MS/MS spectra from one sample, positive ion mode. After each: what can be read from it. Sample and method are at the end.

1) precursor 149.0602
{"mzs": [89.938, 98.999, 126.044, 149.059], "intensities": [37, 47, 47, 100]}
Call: Ion formula probably C9H9O2+. This ion alone may not settle the call. It comes off at 4.2 min.

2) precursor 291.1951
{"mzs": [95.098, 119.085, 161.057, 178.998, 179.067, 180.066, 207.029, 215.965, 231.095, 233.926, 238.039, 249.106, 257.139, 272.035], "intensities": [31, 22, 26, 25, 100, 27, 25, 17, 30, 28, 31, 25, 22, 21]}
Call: Ion formula probably C18H27O3+. A better scan would help confirm this. Much of the strong signal is not assigned to this ion. It comes off at 4.3 min.

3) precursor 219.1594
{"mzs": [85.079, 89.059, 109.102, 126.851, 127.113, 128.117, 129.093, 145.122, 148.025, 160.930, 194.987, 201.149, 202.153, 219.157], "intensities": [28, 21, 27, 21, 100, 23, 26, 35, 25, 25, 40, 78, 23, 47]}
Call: Tentatively the lipid MG 8:0 (C11H22O4, [M+H]+). It comes off at 4.4 min.

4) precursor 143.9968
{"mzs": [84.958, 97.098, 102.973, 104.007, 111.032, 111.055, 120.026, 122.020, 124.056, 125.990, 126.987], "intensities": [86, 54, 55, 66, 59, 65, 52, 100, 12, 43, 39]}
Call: Reads as inorganic or metal-containing ion. A better scan would help confirm this. (p = 0.63). It comes off at 4.4 min.

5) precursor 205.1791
{"mzs": [75.043, 75.061, 93.054, 113.137, 114.134, 166.100, 166.118, 181.119, 182.948, 194.091], "intensities": [58, 25, 100, 13, 15, 16, 6, 15, 16, 14], "annotation": ["C3H7O2+", "", "C3H9O3+", "", "", "", "", "", "", ""]}
Call: Ion C11H25O3+, likely [M+H]+ of C11H24O3; structure open. A better scan would help confirm this. (p = 0.74). It comes off at 4.6 min.

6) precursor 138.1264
{"mzs": [96.081, 110.098, 115.041, 121.070, 138.128], "intensities": [30, 26, 31, 18, 100], "annotation": ["C6H10N+ loss of C3H6", "C7H12N+ loss of C2H4", "", "", "C9H16N+ precursor"]}
Call: Ion formula probably C9H16N+. A better scan would help confirm this. (p = 0.88). It comes off at 4.9 min.

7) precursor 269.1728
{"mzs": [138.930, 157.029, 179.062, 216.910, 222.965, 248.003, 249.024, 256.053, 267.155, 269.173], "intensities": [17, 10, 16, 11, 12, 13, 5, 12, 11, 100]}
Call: The ion is C13H26NaO4+. This ion alone may not settle the call. It comes off at 5.2 min.

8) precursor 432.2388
{"mzs": [76.055, 107.087, 119.085, 120.089, 120.114, 135.081, 136.081, 166.039, 169.116, 281.140, 306.097, 415.214, 416.211, 417.217], "intensities": [12, 11, 100, 14, 14, 57, 16, 13, 11, 18, 12, 57, 33, 15], "annotation": ["", "C8H11+", "C9H11+", "", "", "C9H11O+", "", "", "", "", "C15H16NO6+", "C24H31O6+ loss of NH3", "", ""]}
Call: Ion formula probably C24H34NO6+. (p = 0.82). It comes off at 5.4 min.

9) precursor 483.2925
{"mzs": [215.058, 235.046, 252.996, 253.142, 254.145, 255.138, 337.100, 360.759, 373.258, 381.201, 424.022, 449.121, 453.115, 481.261], "intensities": [7, 12, 7, 100, 32, 8, 7, 7, 8, 8, 8, 7, 7, 9], "annotation": ["", "C8H11O8+", "", "", "", "C17H19O2+", "", "", "", "", "", "", "", ""]}
Call: Tentatively Diisopropyl adipate, CC(C)OC(=O)CCCCC(=O)OC(C)C or a related isomer (C12H22O4, [2M+Na]+). This ion alone may not settle the call. (p = 0.52). It comes off at 5.5 min.

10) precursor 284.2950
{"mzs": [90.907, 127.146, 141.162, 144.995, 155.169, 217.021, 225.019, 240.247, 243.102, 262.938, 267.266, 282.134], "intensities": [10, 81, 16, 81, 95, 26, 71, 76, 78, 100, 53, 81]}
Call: Ion formula probably C18H38NO+. Much of the strong signal is not assigned to this ion. It comes off at 5.5 min.

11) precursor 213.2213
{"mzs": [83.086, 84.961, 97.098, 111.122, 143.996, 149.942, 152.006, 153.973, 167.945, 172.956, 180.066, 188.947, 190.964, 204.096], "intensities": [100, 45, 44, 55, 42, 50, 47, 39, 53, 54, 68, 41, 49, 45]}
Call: The ion is C14H29O+. A better scan would help confirm this. Much of the strong signal is not assigned to this ion. It comes off at 5.8 min.

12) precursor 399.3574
{"mzs": [166.185, 177.117, 257.959, 265.015, 296.293, 296.350, 297.299, 308.763, 310.933, 314.967, 318.927, 319.975, 320.046, 351.180], "intensities": [11, 7, 11, 6, 100, 8, 32, 9, 5, 9, 5, 10, 9, 5], "annotation": ["", "", "", "", "C19H38NO+", "", "", "", "", "", "", "", "", ""]}
Call: Ion formula probably C23H47N2O3+. (p = 0.61). It comes off at 6.0 min.
Ranked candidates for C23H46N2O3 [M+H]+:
39% pendecamaine, CCCCCCCCCCCCCCCC(=O)NCCC[N+](C)(C)CC(=O)[O-]
61% something else

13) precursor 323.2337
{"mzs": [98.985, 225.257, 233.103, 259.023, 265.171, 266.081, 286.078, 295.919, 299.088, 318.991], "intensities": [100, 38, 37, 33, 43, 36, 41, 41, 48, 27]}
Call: Ion formula probably C16H36O4P+. Much of the strong signal is not assigned to this ion. It comes off at 6.0 min.

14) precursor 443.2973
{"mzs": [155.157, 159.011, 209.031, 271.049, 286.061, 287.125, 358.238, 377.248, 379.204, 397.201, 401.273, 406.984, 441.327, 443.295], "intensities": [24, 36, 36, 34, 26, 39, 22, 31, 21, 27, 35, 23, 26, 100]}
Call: Ion formula probably C22H44NaO7+. This ion alone may not settle the call. Much of the strong signal is not assigned to this ion. It comes off at 6.5 min.

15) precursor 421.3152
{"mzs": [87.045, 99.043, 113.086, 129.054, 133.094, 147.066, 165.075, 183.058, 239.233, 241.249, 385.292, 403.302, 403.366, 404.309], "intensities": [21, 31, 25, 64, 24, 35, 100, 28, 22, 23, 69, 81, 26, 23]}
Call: Ion formula probably C22H45O7+. Much of the strong signal is not assigned to this ion. It comes off at 6.7 min.

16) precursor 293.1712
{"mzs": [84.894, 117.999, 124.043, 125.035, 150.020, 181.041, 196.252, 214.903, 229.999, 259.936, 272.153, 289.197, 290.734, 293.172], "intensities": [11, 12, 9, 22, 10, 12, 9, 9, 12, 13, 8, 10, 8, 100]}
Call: Ion formula probably C15H26NaO4+. This ion alone may not settle the call. It comes off at 6.7 min.

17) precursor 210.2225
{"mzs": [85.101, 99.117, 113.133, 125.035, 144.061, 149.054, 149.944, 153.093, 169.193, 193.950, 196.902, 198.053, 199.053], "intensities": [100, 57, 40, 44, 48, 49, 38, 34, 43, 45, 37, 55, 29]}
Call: Ion formula probably C14H28N+. Much of the strong signal is not assigned to this ion. It comes off at 6.8 min.

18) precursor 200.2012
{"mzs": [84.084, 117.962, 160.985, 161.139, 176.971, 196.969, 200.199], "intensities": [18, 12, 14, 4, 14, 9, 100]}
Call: Ion formula probably C12H26NO+. A better scan would help confirm this. It comes off at 6.8 min.

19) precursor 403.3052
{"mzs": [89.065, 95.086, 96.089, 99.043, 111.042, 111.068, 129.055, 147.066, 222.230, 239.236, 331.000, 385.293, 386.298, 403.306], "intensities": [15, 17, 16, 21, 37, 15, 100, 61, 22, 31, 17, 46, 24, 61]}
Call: Ion formula probably C22H43O6+. It comes off at 6.9 min.

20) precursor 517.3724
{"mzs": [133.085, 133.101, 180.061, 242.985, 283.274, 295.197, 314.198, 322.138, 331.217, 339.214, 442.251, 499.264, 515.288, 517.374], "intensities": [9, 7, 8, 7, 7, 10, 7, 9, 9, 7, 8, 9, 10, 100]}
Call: The ion is C26H54NaO8+. This ion alone may not settle the call. It comes off at 6.9 min.

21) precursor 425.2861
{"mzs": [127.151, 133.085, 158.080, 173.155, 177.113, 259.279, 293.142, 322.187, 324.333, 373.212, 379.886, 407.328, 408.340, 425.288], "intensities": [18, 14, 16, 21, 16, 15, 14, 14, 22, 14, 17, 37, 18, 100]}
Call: Ion formula probably C22H42NaO6+. This ion alone may not settle the call. It comes off at 6.9 min.

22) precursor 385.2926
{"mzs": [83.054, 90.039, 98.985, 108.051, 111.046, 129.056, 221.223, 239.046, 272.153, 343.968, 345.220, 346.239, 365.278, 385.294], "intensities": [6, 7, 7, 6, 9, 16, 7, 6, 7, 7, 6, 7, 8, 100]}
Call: Ion formula probably C22H41O5+. A better scan would help confirm this. It comes off at 6.9 min.

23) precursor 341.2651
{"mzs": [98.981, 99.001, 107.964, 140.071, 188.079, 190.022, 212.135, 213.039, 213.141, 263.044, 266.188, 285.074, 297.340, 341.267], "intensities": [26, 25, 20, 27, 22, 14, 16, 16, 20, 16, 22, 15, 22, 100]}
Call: Ion formula probably C18H38NaO4+. This ion alone may not settle the call. Much of the strong signal is not assigned to this ion. It comes off at 6.9 min.

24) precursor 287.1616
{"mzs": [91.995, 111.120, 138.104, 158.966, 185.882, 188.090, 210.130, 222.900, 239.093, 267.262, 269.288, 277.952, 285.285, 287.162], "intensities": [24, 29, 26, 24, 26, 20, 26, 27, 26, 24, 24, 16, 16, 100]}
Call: Ion formula probably C16H24NaO3+. This ion alone may not settle the call. Much of the strong signal is not assigned to this ion. It comes off at 7.0 min.

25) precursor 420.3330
{"mzs": [95.084, 99.043, 111.042, 123.117, 124.123, 129.055, 147.065, 149.084, 203.018, 239.238, 385.294, 386.298, 403.306, 404.305], "intensities": [23, 12, 28, 11, 12, 29, 34, 12, 12, 35, 100, 35, 80, 21], "annotation": ["", "C5H7O2+", "", "C9H15+", "", "C6H9O3+", "C6H11O4+", "", "", "C16H31O+", "C22H41O5+ loss of H2O + NH3", "", "C22H43O6+ loss of NH3", ""]}
Call: Tentatively Span 40, CCCCCCCCCCCCCCCC(=O)OCC(O)C1OCC(O)C1O or a related isomer (C22H42O6, [M+NH4]+). Class: Fatty Acyls. (p = 0.62). It comes off at 7.1 min.
Ranked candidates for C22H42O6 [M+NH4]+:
62% Span 40, CCCCCCCCCCCCCCCC(=O)OCC(O)C1OCC(O)C1O
4% (3,4,5-trihydroxyoxan-2-yl)methyl hexadecanoate, CCCCCCCCCCCCCCCC(=O)OCC1OCC(O)C(O)C1O
34% something else

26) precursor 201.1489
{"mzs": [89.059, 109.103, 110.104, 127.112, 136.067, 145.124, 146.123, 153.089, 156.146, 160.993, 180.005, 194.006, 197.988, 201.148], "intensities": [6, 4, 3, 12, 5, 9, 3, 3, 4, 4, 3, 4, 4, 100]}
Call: Ion formula probably C11H21O3+. The call may need more than this one scan. It comes off at 7.3 min.

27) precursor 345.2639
{"mzs": [99.043, 101.063, 127.111, 128.112, 145.124, 146.127, 201.149, 202.151, 202.178, 284.896, 315.210, 327.251, 328.254, 329.262], "intensities": [4, 4, 17, 6, 7, 4, 100, 14, 4, 5, 5, 82, 9, 4], "annotation": ["C5H7O2+", "", "C8H15O+", "", "", "", "C11H21O3+", "", "", "", "", "C19H35O4+ loss of H2O", "", ""]}
Call: Ion formula probably C19H37O5+. This ion alone may not settle the call. (p = 0.60). It comes off at 7.3 min.

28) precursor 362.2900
{"mzs": [98.985, 109.097, 127.112, 175.083, 183.069, 201.149, 202.154, 237.101, 327.254, 328.252, 328.283, 329.223, 329.254, 360.401], "intensities": [14, 7, 28, 9, 8, 100, 7, 8, 65, 19, 8, 8, 7, 7], "annotation": ["", "", "C8H15O+", "", "", "C11H21O3+", "", "", "C19H35O4+ loss of H2O + NH3", "", "", "", "", ""]}
Call: Ion formula probably C19H40NO5+. It comes off at 7.3 min.

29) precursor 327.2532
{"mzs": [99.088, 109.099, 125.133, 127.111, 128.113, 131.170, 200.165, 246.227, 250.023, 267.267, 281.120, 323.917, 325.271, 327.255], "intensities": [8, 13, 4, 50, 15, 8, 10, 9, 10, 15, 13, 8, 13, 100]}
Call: Ion formula probably C19H35O4+. It comes off at 7.3 min.

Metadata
Species named by the depositors: Homo sapiens
Instrument: maXis
Preparation in this study: Products extracted in 50:50 ethanol/water, dried, resuspended with internal standards (fluconazole, amitriptyline); UPLC C18 column, maXis Q-TOF, positive ESI, data-dependent MS/MS, m/z 80-2000.
Sample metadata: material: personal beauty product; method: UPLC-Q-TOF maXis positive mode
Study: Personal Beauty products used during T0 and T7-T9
